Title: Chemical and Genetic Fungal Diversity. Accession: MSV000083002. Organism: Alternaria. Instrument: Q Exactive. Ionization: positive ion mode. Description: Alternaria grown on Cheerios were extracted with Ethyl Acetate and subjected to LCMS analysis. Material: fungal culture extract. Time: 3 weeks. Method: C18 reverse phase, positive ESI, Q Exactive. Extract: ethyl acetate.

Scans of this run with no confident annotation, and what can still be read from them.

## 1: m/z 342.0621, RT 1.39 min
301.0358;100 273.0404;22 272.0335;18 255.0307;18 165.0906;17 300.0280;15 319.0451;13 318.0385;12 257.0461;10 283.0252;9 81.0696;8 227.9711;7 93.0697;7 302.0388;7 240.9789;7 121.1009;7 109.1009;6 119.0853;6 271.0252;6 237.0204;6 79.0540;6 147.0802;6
Reads as iron adduct ion (FeC13H20NO6+).

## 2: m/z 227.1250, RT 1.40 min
165.0879;100(C8H14NaO2+ loss of C2H6O2) 151.0723;82(C7H12NaO2+ loss of C3H8O2) 167.0698;51 181.0854;29 195.0984;22(C9H16NaO3+ loss of CH4O) 209.0803;13 125.0230;9 191.0698;7 182.0889;6 141.0542;5 197.1140;5(C9H18NaO3+ loss of CH2O) 227.1236;5(C10H20NaO4+ (precursor)) 71.0490;4(C4H7O+ loss of C6H13NaO3) 163.1114;4 163.0748;3 111.0437;3 208.1049;3 166.0927;3 93.0697;3 84.0554;3 83.0125;2 121.0646;2
Best ion formula, uncertain: C10H20NaO4+. The call may need more than this one scan.

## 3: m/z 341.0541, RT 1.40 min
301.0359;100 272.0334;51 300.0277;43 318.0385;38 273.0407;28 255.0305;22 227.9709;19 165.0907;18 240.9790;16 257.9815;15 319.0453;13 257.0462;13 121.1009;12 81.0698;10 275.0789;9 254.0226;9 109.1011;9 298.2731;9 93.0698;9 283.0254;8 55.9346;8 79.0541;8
Reads as iron adduct ion (FeC13H19NO6+).

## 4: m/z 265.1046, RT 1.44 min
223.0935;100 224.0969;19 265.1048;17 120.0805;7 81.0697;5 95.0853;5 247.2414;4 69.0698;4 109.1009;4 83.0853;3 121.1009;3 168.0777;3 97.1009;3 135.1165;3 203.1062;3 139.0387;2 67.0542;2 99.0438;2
Neutral losses: C2H2O to 223.0935. Small ions: 120.0805 C8H10N+.

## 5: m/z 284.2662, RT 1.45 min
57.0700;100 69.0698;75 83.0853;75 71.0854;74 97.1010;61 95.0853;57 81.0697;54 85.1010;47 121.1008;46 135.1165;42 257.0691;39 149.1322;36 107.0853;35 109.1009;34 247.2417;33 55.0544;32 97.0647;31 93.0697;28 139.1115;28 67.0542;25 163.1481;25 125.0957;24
Best ion formula, uncertain: C18H35O2+. What was isolated is the M+1 isotope of that ion.

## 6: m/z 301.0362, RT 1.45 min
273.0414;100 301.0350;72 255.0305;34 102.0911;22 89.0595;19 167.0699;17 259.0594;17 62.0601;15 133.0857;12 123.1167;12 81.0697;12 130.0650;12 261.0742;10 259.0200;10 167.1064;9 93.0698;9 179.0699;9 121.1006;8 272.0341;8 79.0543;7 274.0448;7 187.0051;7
Neutral losses: CO to 273.0414, CH2O2 to 255.0305. Small ions: 130.0650 C9H8N+, 93.0698 C7H9+, 89.0595 C4H9O2+, 81.0697 C6H9+, 79.0543 C6H7+, 62.0601 C2H8NO+. Commonly read as 89.0595 (polyethylene glycol unit), though other structures fit.

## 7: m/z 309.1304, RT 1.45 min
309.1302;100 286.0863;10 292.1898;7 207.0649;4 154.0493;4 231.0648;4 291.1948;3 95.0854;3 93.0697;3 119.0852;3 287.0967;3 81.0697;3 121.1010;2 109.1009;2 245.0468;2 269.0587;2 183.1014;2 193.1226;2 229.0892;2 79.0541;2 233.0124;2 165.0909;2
Best ion formula, uncertain: C14H22NaO6+. A better scan would help confirm this.

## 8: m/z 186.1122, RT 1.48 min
57.0701;100(C4H9+ loss of C5H7NO3) 102.0911;99(C5H12NO+ loss of C4H4O2) 102.0548;85(C4H8NO2+ loss of C5H8O) 85.0282;53(C4H5O2+ loss of C5H11NO) 81.0697;32(C6H9+ loss of C3H7NO3) 79.0541;28(C6H7+ loss of C3H9NO3) 121.1009;22 93.0697;18(C7H9+ loss of C2H7NO3) 167.0699;17 85.0646;13(C5H9O+ loss of C4H7NO2) 139.0751;13(C8H11O2+ loss of CH5NO) 125.0593;12(C7H9O2+ loss of C2H7NO) 123.0801;12(C8H11O+ loss of CH5NO2) 83.0489;11(C5H7O+ loss of C4H9NO2) 71.0490;11(C4H7O+ loss of C5H9NO2) 167.1067;10 121.0646;10(C8H9O+ loss of CH7NO2) 97.0646;9(C6H9O+ loss of C3H7NO2) 140.0790;9 67.0542;9(C5H7+ loss of C4H9NO3) 167.9973;9 123.1165;8
Ion C9H16NO3+, likely [M+H]+ of C9H15NO3; structure open.
Chance of each structure for C9H15NO3 [M+H]+: CC(=O)CC(=O)NC(=O)CC(C)C (in silico), p=0.07; 2-methyl-N-(3-oxobutanoyl)butanamide, CCC(C)C(=O)NC(=O)CC(C)=O, p=0.06; N-(3-oxobutanoyl)pentanamide, CCCCC(=O)NC(=O)CC(C)=O, p=0.04; not listed, p=0.83

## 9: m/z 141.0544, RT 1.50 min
141.0544;100(C7H9O3+ (precursor)) 95.0853;10 95.0490;9(C6H7O+ loss of CH2O2) 67.0542;6(C5H7+ loss of C2H2O3) 113.9634;6 81.0697;6 113.0595;6(C6H9O2+ loss of CO) 97.0646;4(C6H9O+ loss of CO2) 131.9740;4 81.0334;3(C5H5O+ loss of C2H4O2) 123.0435;3(C7H7O2+ loss of H2O) 123.0802;3 71.0490;3(C4H7O+ loss of C3H2O2) 109.0282;3(C6H5O2+ loss of CH4O) 116.9653;3 100.0391;2 115.0388;2(C5H7O3+ loss of C2H2) 90.9476;2 72.9370;2 79.0541;2(C6H7+ loss of CH2O3) 74.0962;2 85.0645;2(C5H9O+ loss of C2O2)
Best ion formula, uncertain: C7H9O3+. Possibly formed in the source.

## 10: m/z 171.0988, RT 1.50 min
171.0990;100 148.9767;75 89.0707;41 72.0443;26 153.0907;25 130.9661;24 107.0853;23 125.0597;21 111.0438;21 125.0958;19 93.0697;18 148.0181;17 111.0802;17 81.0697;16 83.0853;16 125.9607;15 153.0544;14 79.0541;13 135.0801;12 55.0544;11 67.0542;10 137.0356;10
Small ions: 125.0597 C7H9O2+, 111.0438 C6H7O2+.

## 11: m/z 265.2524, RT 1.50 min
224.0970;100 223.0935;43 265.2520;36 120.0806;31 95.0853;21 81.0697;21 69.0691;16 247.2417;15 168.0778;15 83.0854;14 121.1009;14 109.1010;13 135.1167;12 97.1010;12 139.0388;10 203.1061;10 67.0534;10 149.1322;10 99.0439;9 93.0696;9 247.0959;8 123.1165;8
Neutral losses: H2O to 247.2417. Small ions: 149.1322 C11H17+, 135.1167 C10H15+, 123.1165 C9H15+, 109.1010 C8H13+, 97.1010 C7H13+, 95.0853 C7H11+, 93.0696 C7H9+, 83.0854 C6H11+, 81.0697 C6H9+.

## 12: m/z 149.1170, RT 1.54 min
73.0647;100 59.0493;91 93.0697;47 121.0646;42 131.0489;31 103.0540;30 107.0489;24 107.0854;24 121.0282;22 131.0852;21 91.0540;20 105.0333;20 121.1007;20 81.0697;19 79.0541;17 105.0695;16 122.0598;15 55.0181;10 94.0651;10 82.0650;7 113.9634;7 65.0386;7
Ion C7H17O3+, likely [M+H]+ of C7H16O3; structure open.

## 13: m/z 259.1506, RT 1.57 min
165.0880;100(C6H9N6+ loss of C3H10O3) 195.0986;66(C7H11N6O+ loss of C2H8O2) 231.0646;27 151.0724;21 227.1245;18(C8H15N6O2+ loss of CH4O) 211.0961;15 71.0491;12(C4H7O+ loss of C5H12N6O2) 167.0699;11 203.0698;11 185.0805;10 225.1116;10 141.0543;9 193.0856;6 139.0752;4 69.0334;4(C4H5O+ loss of C5H14N6O2) 213.0904;4 181.0854;4 81.0696;4 241.1063;4 175.0748;4 223.0953;4 93.0697;3
Ion C9H19N6O3+, likely [M+H]+ of C9H18N6O3; structure open. A better scan would help confirm this.
Chance of each structure for C9H18N6O3 [M+H]+: COCNc1nc(NCOC)nc(NCOC)n1, p=0.27; COCNc1nc(N)nc(N(COC)COC)n1, p=0.07; 4-N,5-N,6-N-tris(methoxymethyl)triazine-4,5,6-triamine, COCNc1nnnc(NCOC)c1NCOC, p=0.05; not listed, p=0.61

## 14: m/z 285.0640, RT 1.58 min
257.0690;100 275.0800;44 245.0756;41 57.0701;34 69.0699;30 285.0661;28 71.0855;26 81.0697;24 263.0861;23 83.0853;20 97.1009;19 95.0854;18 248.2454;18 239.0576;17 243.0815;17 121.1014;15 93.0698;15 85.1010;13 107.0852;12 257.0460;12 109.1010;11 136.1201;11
Neutral losses: CO to 257.0690, CH2O2 to 239.0576. Small ions: 109.1010 C8H13+, 107.0852 C8H11+, 97.1009 C7H13+, 95.0854 C7H11+, 93.0698 C7H9+, 85.1010 C6H13+, 83.0853 C6H11+, 81.0697 C6H9+, 71.0855 C5H11+, 69.0699 C5H9+, 57.0701 C4H9+.

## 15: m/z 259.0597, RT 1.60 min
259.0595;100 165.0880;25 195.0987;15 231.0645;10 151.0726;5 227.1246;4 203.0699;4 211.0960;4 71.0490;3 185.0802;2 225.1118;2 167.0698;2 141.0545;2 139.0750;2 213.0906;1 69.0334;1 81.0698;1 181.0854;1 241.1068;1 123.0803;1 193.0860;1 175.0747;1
The ion is C14H11O5+. A better scan would help confirm this.

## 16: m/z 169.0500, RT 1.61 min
169.0491;100(C8H9O4+ (precursor)) 109.0282;37(C6H5O2+ loss of C2H4O2) 123.0438;29(C7H7O2+ loss of CH2O2) 81.0333;18(C5H5O+ loss of C3H4O3) 79.0541;15(C6H7+ loss of C2H2O4) 151.0387;12(C8H7O3+ loss of H2O) 141.0543;9(C7H9O3+ loss of CO) 122.1042;8 123.0801;8 81.0697;7(C6H9+ loss of C2O4) 151.0750;7 95.0489;6(C6H7O+ loss of C2H2O3) 109.0646;5 95.0853;5 53.0388;4(C4H5+ loss of C4H4O4) 125.0231;4(C6H5O3+ loss of C2H4O) 137.0231;4(C7H5O3+ loss of CH4O) 67.0542;4(C5H7+ loss of C3H2O4) 127.0388;4(C6H7O3+ loss of C2H2O) 107.0489;3(C7H7O+ loss of CH2O3) 109.1010;3 80.0574;3
Ion C8H9O4+, likely [M+H]+ of C8H8O4; structure open.
Chance of each structure for C8H8O4 [M+H]+: Norcantharidin, O=C1OC(=O)C2C3CCC(O3)C12, p=0.09; 5,7,9-trioxatricyclo[6.3.0.02,6]undec-10-en-4-one, O=C1CC2C(O1)OC1OC=CC12, p=0.04; not listed, p=0.87

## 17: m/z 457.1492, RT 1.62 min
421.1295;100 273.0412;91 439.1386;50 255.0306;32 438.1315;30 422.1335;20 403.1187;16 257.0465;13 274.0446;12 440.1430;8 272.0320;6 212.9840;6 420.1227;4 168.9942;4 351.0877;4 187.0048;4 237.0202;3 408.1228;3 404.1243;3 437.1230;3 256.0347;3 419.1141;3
Neutral losses: H2O to 439.1386, 2 H2O to 421.1295, 3 H2O to 403.1187.

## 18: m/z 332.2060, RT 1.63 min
81.0697;100(C6H9+) 182.0442;97(C8H8NO4+ loss of C8H22O2) 57.0700;71(C4H9+) 109.1008;61(C8H13+) 304.1902;59 121.1010;59 95.0854;58(C7H11+) 71.0854;55(C5H11+) 185.1173;51(C10H17O3+ loss of C6H13NO3) 167.1065;46(C10H15O2+ loss of C6H15NO4) 123.1163;44(C9H15+) 313.2728;43 291.0087;39 210.0751;39 147.0487;36 135.1164;34(C10H15+ loss of C6H15NO6) 79.0540;33(C6H7+) 263.0774;33 257.0695;31 93.0696;30(C7H9+) 268.0463;29 69.0698;28(C5H9+)
Best ion formula, uncertain: C16H30NO6+.

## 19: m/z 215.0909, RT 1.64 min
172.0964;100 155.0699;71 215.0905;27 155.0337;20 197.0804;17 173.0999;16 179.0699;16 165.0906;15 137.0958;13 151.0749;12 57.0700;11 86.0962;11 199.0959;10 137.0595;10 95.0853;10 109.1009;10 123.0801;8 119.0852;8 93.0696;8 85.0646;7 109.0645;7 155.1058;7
Neutral losses: H2O to 197.0804, 2 H2O to 179.0699, C2H4O2 to 155.0699, CH2O2 + H2O to 151.0749. Small ions: 155.0699 C8H11O3+, 155.0337 C7H7O4+, 137.0958 C9H13O+, 137.0595 C8H9O2+, 123.0801 C8H11O+, 109.1009 C8H13+, 109.0645 C7H9O+, 95.0853 C7H11+, 93.0696 C7H9+, 85.0646 C5H9O+, 57.0700 C4H9+.

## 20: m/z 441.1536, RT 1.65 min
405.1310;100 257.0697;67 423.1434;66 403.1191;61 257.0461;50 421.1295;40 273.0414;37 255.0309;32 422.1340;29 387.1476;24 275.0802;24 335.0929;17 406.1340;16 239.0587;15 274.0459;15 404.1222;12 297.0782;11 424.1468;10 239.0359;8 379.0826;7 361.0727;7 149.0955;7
Neutral losses: H2O to 423.1434. Small ions: 149.0955 C10H13O+.

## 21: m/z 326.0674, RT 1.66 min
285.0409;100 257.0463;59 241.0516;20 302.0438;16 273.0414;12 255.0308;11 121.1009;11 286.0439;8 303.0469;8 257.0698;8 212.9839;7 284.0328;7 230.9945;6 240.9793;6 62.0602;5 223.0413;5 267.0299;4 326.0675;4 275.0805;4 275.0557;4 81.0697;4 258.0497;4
Reads as iron adduct ion (FeC13H20NO5+).

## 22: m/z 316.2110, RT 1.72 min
102.0911;100(C5H12NO+) 316.2109;63(C16H30NO5+ (precursor)) 123.1165;23(C9H15+ loss of C7H15NO5) 216.1227;8(C10H18NO4+ loss of C6H12O) 62.0601;6(C2H8NO+) 81.0697;6(C6H9+) 287.0342;5 115.0387;4(C5H7O3+) 128.1067;4 299.0339;4 84.0806;3 103.0944;3 176.0917;3 116.1067;2 184.1694;2
Ion C16H30NO5+, likely [M+H]+ of C16H29NO5; structure open. Class: Fatty Acyls.
Chance of each structure for C16H29NO5 [M+H]+: COC(=O)CCC(=O)OCCN1C(C)(C)CC(O)CC1(C)C, p=0.11; CC1(C)CC(OC(=O)CCCC(=O)O)CC(C)(C)N1CCO (in silico), p=0.03; COC(=O)CCC(=O)OC1CC(C)(C)N(CCO)C(C)(C)C1 (in silico), p=0.03; not listed, p=0.83
